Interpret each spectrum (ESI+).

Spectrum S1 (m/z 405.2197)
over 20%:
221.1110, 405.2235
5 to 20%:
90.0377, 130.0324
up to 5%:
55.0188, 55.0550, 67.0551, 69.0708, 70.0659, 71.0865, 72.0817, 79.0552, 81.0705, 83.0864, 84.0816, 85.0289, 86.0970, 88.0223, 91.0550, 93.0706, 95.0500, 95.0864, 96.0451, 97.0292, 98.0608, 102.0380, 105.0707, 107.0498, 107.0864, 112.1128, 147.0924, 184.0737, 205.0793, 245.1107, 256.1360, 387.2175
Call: Ranked ion formulas (unconfirmed): C22H33N2O3S+ (87% of fragment height). The first would be C22H32N2O3S as [M+H]+. Under C22H33N2O3S+: assigned ions: 245.1107 C14H17N2S+, 221.1110 C12H17N2S+, 205.0793 C11H13N2S+, 147.0924 C9H11N2+, 130.0324 C5H8NOS+, 107.0498 C7H7O+, 102.0380 C4H8NS+, 93.0706 C7H9+, 91.0550 C7H7+, 90.0377 C3H8NS+, 88.0223 C3H6NS+, 86.0970 C5H12N+, 85.0289 C4H5O2+, 84.0816 C5H10N+, 81.0705 C6H9+, 79.0552 C6H7+, 72.0817 C4H10N+, 71.0865 C5H11+, 69.0708 C5H9+, 67.0551 C5H7+, 55.0550 C4H7+. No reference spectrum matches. Retention time: 2.6 min.

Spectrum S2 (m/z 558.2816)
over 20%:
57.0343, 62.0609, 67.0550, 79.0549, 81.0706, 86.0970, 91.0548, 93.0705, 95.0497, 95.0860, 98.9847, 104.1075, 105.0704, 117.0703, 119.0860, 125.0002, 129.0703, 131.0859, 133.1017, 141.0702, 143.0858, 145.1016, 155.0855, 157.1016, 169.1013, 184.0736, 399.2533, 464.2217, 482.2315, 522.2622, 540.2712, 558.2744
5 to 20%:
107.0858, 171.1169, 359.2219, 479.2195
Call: Mass differences fit 2 H2O to 522.2622. Ranked ion formulas (unconfirmed): C27H45NO9P+ (100% of fragment height). The first would be C27H44NO9P as [M+H]+. Under C27H45NO9P+: peaks explained: 522.2622 C27H41NO7P+, 482.2315 C24H37NO7P+, 479.2195 C25H36O7P+, 464.2217 C24H35NO6P+, 184.0736 C5H15NO4P+, 171.1169 C13H15+, 169.1013 C13H13+, 157.1016 C12H13+, 155.0855 C12H11+, 145.1016 C11H13+, 143.0858 C11H11+, 141.0702 C11H9+, 133.1017 C10H13+, 131.0859 C10H11+, 129.0703 C10H9+, 125.0002 C2H6O4P+, 119.0860 C9H11+, 117.0703 C9H9+, 107.0858 C8H11+, 105.0704 C8H9+, 104.1075 C5H14NO+, 98.9847 H4O4P+, 95.0860 C7H11+, 95.0497 C6H7O+, 93.0705 C7H9+, 91.0548 C7H7+, 86.0970 C5H12N+, 81.0706 C6H9+, 79.0549 C6H7+, 67.0550 C5H7+, 62.0609 C2H8NO+, 57.0343 C3H5O+. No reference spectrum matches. Retention time: 2.6 min.

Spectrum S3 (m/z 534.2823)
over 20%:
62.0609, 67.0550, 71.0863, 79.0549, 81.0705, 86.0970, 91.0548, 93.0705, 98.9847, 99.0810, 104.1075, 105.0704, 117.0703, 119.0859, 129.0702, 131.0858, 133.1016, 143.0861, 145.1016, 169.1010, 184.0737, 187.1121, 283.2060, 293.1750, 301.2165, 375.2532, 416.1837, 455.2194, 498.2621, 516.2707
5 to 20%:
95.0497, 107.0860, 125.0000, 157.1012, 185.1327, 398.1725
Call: Ion formula probably C25H45NO9P+. Retention time: 2.6 min.
Peak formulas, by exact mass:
m/z 498.2621 C25H41NO7P+ (2 H2O lost)
m/z 455.2194 C23H36O7P+ (C2H9NO2 lost)
m/z 416.1837 C19H31NO7P+ (C6H14O2 lost)
m/z 375.2532 C23H35O4+ (C2H10NO5P lost)
m/z 301.2165 C20H29O2+
m/z 293.1750 C17H25O4+
m/z 283.2060 C20H27O+
m/z 187.1121 C13H15O+
m/z 185.1327 C14H17+
m/z 184.0737 C5H15NO4P+
m/z 169.1010 C13H13+
m/z 157.1012 C12H13+
m/z 145.1016 C11H13+
m/z 143.0861 C11H11+
m/z 133.1016 C10H13+
m/z 131.0858 C10H11+
m/z 129.0702 C10H9+
m/z 125.0000 C2H6O4P+
m/z 119.0859 C9H11+
m/z 117.0703 C9H9+
m/z 107.0860 C8H11+
m/z 105.0704 C8H9+
m/z 104.1075 C5H14NO+
m/z 99.0810 C6H11O+
m/z 98.9847 H4O4P+
m/z 95.0497 C6H7O+
m/z 93.0705 C7H9+
m/z 91.0548 C7H7+
m/z 86.0970 C5H12N+
m/z 81.0705 C6H9+
m/z 79.0549 C6H7+
m/z 71.0863 C5H11+
m/z 67.0550 C5H7+
m/z 62.0609 C2H8NO+

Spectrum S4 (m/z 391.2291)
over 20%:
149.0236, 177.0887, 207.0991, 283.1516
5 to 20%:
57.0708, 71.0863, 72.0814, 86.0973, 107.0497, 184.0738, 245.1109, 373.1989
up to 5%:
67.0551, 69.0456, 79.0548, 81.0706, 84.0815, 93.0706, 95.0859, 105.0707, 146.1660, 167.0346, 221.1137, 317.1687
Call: Likely Hexa(methoxymethyl)melamine, COCN(COC)c1nc(N(COC)COC)nc(N(COC)COC)n1 (C15H30N6O6, [M+H]+). Likely class: Organonitrogen compounds. Retention time: 2.6 min.
Candidates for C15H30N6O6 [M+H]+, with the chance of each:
Hexa(methoxymethyl)melamine, COCN(COC)c1nc(N(COC)COC)nc(N(COC)COC)n1 0.84
something else 0.16
Peak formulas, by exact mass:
m/z 221.1137 C8H17N2O5+ (C7H14N4O lost)
m/z 184.0738 C9H12O4+•
m/z 149.0236 C8H5O3+
m/z 107.0497 C7H7O+
m/z 105.0707 C8H9+
m/z 95.0859 C7H11+
m/z 86.0973 C5H12N+
m/z 79.0548 C6H7+
m/z 72.0814 C4H10N+
m/z 71.0863 C5H11+
m/z 57.0708 C4H9+

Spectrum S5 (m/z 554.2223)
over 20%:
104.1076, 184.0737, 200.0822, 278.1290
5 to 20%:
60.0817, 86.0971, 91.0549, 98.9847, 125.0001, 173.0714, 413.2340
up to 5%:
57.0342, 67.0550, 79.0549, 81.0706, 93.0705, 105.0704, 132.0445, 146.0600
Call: Small ions: 104.1076 C5H14NO+, 91.0549 C7H7+, 86.0971 C5H12N+, 60.0817 C3H10N+. No confident formula. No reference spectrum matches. Retention time: 2.6 min.

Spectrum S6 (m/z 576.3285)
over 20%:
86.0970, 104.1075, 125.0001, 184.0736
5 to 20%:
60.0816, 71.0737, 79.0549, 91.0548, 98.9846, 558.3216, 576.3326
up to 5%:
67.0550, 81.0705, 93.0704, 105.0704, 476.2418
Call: Likely formula C28H50NO9P ([M+H]+, ion C28H51NO9P+). Likely class: Glycerophospholipids. Retention time: 2.7 min.
Peak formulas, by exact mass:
m/z 576.3326 C28H51NO9P+ (precursor)
m/z 558.3216 C28H49NO8P+ (H2O lost)
m/z 476.2418 C22H39NO8P+ (C6H12O lost)
m/z 184.0736 C5H15NO4P+
m/z 125.0001 C2H6O4P+
m/z 104.1075 C5H14NO+
m/z 98.9846 H4O4P+
m/z 91.0548 C7H7+
m/z 86.0970 C5H12N+
m/z 79.0549 C6H7+
m/z 60.0816 C3H10N+

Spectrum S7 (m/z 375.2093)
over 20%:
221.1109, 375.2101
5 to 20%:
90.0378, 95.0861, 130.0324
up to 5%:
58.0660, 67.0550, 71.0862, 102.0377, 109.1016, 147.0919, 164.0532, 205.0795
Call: Ranked ion formulas (unconfirmed): C21H31N2O2S+ (100% of fragment height). The first would be C21H30N2O2S as [M+H]+. Under C21H31N2O2S+: assigned ions: 221.1109 C12H17N2S+, 205.0795 C11H13N2S+, 164.0532 C9H10NS+, 147.0919 C9H11N2+, 130.0324 C5H8NOS+, 95.0861 C7H11+, 90.0378 C3H8NS+, 71.0862 C5H11+, 67.0550 C5H7+, 58.0660 C3H8N+. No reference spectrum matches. Retention time: 2.7 min.

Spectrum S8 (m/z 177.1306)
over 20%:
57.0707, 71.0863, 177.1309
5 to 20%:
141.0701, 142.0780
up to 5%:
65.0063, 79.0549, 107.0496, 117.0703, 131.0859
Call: Likely formula C9H20OS ([M+H]+, ion C9H21OS+). Retention time: 2.7 min.
Peak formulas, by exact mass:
m/z 177.1309 C9H21OS+ (precursor)
m/z 71.0863 C5H11+ (C4H10OS lost)
m/z 65.0063 CH5OS+ (C8H16 lost)
m/z 57.0707 C4H9+ (C5H12OS lost)

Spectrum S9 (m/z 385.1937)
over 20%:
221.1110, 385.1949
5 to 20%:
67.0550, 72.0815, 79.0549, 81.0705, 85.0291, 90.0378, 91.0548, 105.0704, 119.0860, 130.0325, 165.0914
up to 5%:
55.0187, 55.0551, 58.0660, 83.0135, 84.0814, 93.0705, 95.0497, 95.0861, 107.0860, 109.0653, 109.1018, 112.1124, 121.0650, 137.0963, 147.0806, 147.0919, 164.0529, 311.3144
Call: Ranked ion formulas (unconfirmed): C22H29N2O2S+ (100% of fragment height). The first would be C22H28N2O2S as [M+H]+. Under C22H29N2O2S+: peaks explained: 221.1110 C12H17N2S+, 165.0914 C10H13O2+, 137.0963 C9H13O+, 130.0325 C5H8NOS+, 121.0650 C8H9O+, 119.0860 C9H11+, 112.1124 C7H14N+, 109.1018 C8H13+, 109.0653 C7H9O+, 107.0860 C8H11+, 105.0704 C8H9+, 95.0861 C7H11+, 95.0497 C6H7O+, 93.0705 C7H9+, 91.0548 C7H7+, 90.0378 C3H8NS+, 85.0291 C4H5O2+, 84.0814 C5H10N+, 81.0705 C6H9+, 79.0549 C6H7+, 72.0815 C4H10N+, 67.0550 C5H7+, 58.0660 C3H8N+, 55.0551 C4H7+, 55.0187 C3H3O+. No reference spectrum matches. Retention time: 2.7 min.

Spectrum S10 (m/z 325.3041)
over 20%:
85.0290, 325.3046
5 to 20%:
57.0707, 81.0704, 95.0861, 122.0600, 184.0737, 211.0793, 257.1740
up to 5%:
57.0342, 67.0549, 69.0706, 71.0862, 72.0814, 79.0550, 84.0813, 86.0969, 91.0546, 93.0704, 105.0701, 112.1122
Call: Small ions: 95.0861 C7H11+, 85.0290 C4H5O2+, 81.0704 C6H9+, 57.0707 C4H9+. No confident formula. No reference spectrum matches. Retention time: 2.7 min.

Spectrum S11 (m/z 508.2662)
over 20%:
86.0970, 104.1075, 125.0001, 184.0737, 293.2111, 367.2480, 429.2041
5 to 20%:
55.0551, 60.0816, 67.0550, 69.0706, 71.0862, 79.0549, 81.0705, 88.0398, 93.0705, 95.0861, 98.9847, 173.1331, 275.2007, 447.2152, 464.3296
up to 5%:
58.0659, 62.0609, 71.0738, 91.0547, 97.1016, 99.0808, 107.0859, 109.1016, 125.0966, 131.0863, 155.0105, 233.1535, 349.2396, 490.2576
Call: Ranked ion formulas (unconfirmed): C23H43NO9P+ (97% of fragment height); C28H39NNaO6+ (97% of fragment height). The first would be C23H42NO9P as [M+H]+. Under C23H43NO9P+: assigned ions: 447.2152 C21H36O8P+, 429.2041 C21H34O7P+, 367.2480 C21H35O5+, 293.2111 C18H29O3+, 275.2007 C18H27O2+, 233.1535 C15H21O2+, 184.0737 C5H15NO4P+, 173.1331 C13H17+, 131.0863 C10H11+, 125.0966 C8H13O+, 125.0001 C2H6O4P+, 109.1016 C8H13+, 107.0859 C8H11+, 104.1075 C5H14NO+, 99.0808 C6H11O+, 98.9847 H4O4P+, 95.0861 C7H11+, 93.0705 C7H9+, 91.0547 C7H7+, 88.0398 C3H6NO2+, 86.0970 C5H12N+, 81.0705 C6H9+, 79.0549 C6H7+, 71.0862 C5H11+, 69.0706 C5H9+, 67.0550 C5H7+, 62.0609 C2H8NO+, 60.0816 C3H10N+, 58.0659 C3H8N+, 55.0551 C4H7+. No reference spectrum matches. Retention time: 2.7 min.

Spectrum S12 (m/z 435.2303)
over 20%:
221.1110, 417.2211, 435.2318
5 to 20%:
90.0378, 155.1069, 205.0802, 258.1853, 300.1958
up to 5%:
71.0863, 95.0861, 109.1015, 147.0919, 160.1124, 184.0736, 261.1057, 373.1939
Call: Mass differences fit H2O to 417.2211. Ranked ion formulas (unconfirmed): C23H35N2O4S+ (96% of fragment height). The first would be C23H34N2O4S as [M+H]+. Under C23H35N2O4S+: main product ions: 417.2211 C23H33N2O3S+, 300.1958 C19H26NO2+, 258.1853 C17H24NO+, 221.1110 C12H17N2S+, 205.0802 C11H13N2S+, 160.1124 C11H14N+, 155.1069 C9H15O2+, 109.1015 C8H13+, 95.0861 C7H11+, 90.0378 C3H8NS+, 71.0863 C5H11+. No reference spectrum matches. Retention time: 2.7 min.

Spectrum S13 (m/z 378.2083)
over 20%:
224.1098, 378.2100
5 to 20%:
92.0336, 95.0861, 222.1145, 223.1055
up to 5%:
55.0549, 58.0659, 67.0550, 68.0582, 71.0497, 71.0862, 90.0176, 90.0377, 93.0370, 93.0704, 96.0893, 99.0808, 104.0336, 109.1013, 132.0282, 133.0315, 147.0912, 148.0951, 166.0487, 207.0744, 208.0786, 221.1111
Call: Small ions: 95.0861 C7H11+, 93.0704 C7H9+, 71.0862 C5H11+, 67.0550 C5H7+, 58.0659 C3H8N+. No confident formula. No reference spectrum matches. Retention time: 2.7 min.

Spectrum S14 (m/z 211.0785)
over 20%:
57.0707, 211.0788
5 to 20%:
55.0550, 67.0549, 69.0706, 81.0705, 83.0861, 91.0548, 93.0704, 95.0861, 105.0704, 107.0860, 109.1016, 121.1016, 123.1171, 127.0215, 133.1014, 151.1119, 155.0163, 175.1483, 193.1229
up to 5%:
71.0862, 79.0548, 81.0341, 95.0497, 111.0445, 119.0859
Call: Ion formula probably C11H15O2S+. Retention time: 2.7 min.
Peak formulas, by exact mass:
m/z 211.0788 C11H15O2S+ (precursor)
m/z 155.0163 C7H7O2S+ (C4H8 lost)
m/z 151.1119 C10H15O+ (COS lost)
m/z 133.1014 C10H13+ (CH2O2S lost)
m/z 127.0215 C6H7OS+ (C5H8O lost)
m/z 123.1171 C9H15+ (C2O2S lost)
m/z 121.1016 C9H13+ (C2H2O2S lost)
m/z 119.0859 C9H11+ (C2H4O2S lost)
m/z 109.1016 C8H13+ (C3H2O2S lost)
m/z 107.0860 C8H11+ (C3H4O2S lost)
m/z 105.0704 C8H9+ (C3H6O2S lost)
m/z 95.0861 C7H11+ (C4H4O2S lost)
m/z 95.0497 C6H7O+ (C5H8OS lost)
m/z 93.0704 C7H9+ (C4H6O2S lost)
m/z 91.0548 C7H7+ (C4H8O2S lost)
m/z 83.0861 C6H11+ (C5H4O2S lost)
m/z 81.0705 C6H9+ (C5H6O2S lost)
m/z 69.0706 C5H9+ (C6H6O2S lost)
m/z 67.0549 C5H7+ (C6H8O2S lost)
m/z 57.0707 C4H9+ (C7H6O2S lost)
m/z 55.0550 C4H7+ (C7H8O2S lost)

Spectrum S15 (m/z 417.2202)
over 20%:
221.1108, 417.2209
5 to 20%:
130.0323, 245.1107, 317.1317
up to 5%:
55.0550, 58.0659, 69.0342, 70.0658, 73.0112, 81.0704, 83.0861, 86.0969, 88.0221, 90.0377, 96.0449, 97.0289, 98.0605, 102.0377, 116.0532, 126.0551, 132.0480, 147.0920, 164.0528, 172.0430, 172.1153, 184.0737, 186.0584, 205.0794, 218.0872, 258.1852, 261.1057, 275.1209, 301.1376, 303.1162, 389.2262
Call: Ranked ion formulas (unconfirmed): C23H33N2O3S+ (96% of fragment height). The first would be C23H32N2O3S as [M+H]+. Under C23H33N2O3S+: assigned ions: 389.2262 C22H33N2O2S+, 317.1317 C17H21N2O2S+, 303.1162 C16H19N2O2S+, 261.1057 C14H17N2OS+, 258.1852 C17H24NO+, 245.1107 C14H17N2S+, 221.1108 C12H17N2S+, 205.0794 C11H13N2S+, 186.0584 C8H12NO2S+, 172.1153 C9H18NS+, 164.0528 C9H10NS+, 132.0480 C5H10NOS+, 130.0323 C5H8NOS+, 102.0377 C4H8NS+, 98.0605 C5H8NO+, 97.0289 C5H5O2+, 96.0449 C5H6NO+, 90.0377 C3H8NS+, 88.0221 C3H6NS+, 83.0861 C6H11+, 70.0658 C4H8N+, 69.0342 C4H5O+, 55.0550 C4H7+. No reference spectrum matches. Retention time: 2.7 min.

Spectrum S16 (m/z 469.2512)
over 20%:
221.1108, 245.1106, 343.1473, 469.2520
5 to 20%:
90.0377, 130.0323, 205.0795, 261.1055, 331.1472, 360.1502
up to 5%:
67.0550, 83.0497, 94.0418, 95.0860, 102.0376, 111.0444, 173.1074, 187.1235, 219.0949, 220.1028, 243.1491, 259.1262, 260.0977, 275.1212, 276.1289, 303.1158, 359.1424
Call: Small ions: 67.0550 C5H7+. Ranked ion formulas (unconfirmed): C27H37N2O3S+ (88% of fragment height). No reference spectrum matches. Retention time: 2.7 min.

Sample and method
Organism or sample type: Mus musculus
Acquired on: Q Exactive Plus
Sample metadata: extract: methanol-water then dichloromethane-methanol; health: influenza; method: C8 reverse phase, positive polarity, ddMS2, Q Exactive Plus; latitude and longitude as deposited: 35.19 N, 97.44 W; treatment: influenza A virus infection; material: lung tissue
Data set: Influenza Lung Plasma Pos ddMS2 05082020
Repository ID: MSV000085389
